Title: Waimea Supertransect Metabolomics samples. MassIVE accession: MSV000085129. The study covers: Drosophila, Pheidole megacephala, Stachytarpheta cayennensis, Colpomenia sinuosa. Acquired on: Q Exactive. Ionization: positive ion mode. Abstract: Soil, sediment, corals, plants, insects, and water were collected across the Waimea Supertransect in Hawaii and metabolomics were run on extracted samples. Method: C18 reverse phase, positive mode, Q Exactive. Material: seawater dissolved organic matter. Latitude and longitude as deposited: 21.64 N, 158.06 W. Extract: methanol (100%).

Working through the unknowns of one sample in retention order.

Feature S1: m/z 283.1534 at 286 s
107.0860 45 <C8H11+>, 116.9723 48, 119.0859 35 <C9H11+>, 121.1015 48 <C9H13+>, 135.0806 40 <C9H11O+>, 145.1013 62 <C11H13+>, 147.1171 33 <C11H15+>, 149.0962 47 <C10H13O+>, 163.0755 47 <C10H11O2+>, 163.1119 69 <C11H15O+>, 173.0964 57 <C12H13O+>, 177.0912 51 <C11H13O2+>, 191.0705 54, 191.1069 100 <C12H15O2+>, 205.1224 98 <C13H17O2+>, 223.1318 66, 233.1175 41 <C14H17O3+>, 251.1281 78 <C14H19O4+>
Result: Likely formula C15H22O5 ([M+H]+, ion C15H23O5+). Estimated probability 0.88.

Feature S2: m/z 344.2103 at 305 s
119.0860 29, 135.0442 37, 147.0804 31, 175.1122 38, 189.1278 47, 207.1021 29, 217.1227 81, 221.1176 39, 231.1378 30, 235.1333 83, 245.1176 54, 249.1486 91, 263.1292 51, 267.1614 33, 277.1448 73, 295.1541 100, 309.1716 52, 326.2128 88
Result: Low-mass fragments fit 119.0860 C9H11+.

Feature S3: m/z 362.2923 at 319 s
81.0706 24 <C6H9+>, 85.1019 38 <C6H13+>, 93.0705 19 <C7H9+>, 95.0861 29 <C7H11+>, 107.0860 20 <C8H11+>, 113.0966 44 <C7H13O+>, 121.1016 31 <C9H13+>, 125.0962 17 <C8H13O+>, 139.1120 30 <C9H15O+>, 147.1172 14 <C11H15+>, 149.0964 20 <C10H13O+>, 165.1277 16 <C11H17O+>, 183.1379 17 <C11H19O2+>, 185.1178 22 <C10H17O3+>, 217.1429 19, 277.2163 98 <C18H29O2+>, 295.2270 100 <C18H31O3+>, 309.2425 69 <C19H33O3+>
Result: Tentatively the lipid FA 18:1;O3 methyl ester (C19H36O5, [M+NH4]+). Estimated probability 0.56.

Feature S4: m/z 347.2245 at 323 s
95.0864 47 <C7H11+>, 109.1016 53 <C8H13+>, 119.0860 47 <C9H11+>, 133.1013 54 <C10H13+>, 145.1013 47 <C11H13+>, 171.1166 48 <C13H15+>, 227.1439 54 <C16H19O+>, 241.1234 51, 255.1382 67, 269.1546 66 <C18H21O2+>, 287.1649 88 <C18H23O3+>, 297.1487 61, 297.1853 48 <C20H25O2+>, 301.2169 46 <C20H29O2+>, 315.1595 100, 315.1964 72 <C20H27O3+>, 329.2116 89 <C21H29O3+>, 347.2221 92 <precursor>
Result: Tentative composition C21H31O4+. Estimated probability 0.79.

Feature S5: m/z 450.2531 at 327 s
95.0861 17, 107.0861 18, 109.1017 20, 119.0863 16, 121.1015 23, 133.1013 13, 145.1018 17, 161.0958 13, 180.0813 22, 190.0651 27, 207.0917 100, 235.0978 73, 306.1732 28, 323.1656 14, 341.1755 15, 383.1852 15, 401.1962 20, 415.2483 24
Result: Low-mass fragments fit 145.1018 C11H13+, 133.1013 C10H13+, 121.1015 C9H13+, 119.0863 C9H11+, 109.1017 C8H13+, 107.0861 C8H11+, 95.0861 C7H11+.
